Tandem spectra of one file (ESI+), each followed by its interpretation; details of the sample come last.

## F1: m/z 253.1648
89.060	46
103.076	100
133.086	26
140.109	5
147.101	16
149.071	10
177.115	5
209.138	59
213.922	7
Fragments: 209.138 C9H21O5+, 103.076 C5H11O2+, 89.060 C4H9O2+. [M+H]+ of C11H24O6; a weak lead is 2,5,8,11,14-Pentaoxahexadecan-16-ol, COCCOCCOCCOCCOCCO or something close to it. (p = 0.63). RT = 2.0 min.
Structure candidates for C11H24O6 [M+H]+, most likely first: 2,5,8,11,14-Pentaoxahexadecan-16-ol, COCCOCCOCCOCCOCCO: 23%; not listed: 77%

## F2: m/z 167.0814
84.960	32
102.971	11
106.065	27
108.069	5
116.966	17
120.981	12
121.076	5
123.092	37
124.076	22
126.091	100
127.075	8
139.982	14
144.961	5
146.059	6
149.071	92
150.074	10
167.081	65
Fragment formulas: 149.071 C8H9N2O+, 124.076 C7H10NO+, 123.092 C7H11N2+, 106.065 C7H8N+. Ion C8H11N2O2+, likely [M+H]+ of C8H10N2O2; structure open. RT = 2.0 min

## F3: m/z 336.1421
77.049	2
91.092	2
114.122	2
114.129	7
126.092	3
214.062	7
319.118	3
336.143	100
Best ion formula, uncertain: C16H19N5NaO2+. This scan alone may not settle the call. (p = 0.65). RT = 2.0 min

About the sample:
Organism: Homo sapiens
MS platform: Q Exactive
Study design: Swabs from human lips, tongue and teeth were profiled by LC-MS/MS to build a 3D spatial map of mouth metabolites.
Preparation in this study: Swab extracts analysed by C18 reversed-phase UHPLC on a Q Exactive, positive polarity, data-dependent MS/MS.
Material: mouth swab
Method: C18 RP-UHPLC, Q Exactive, positive mode
Dataset: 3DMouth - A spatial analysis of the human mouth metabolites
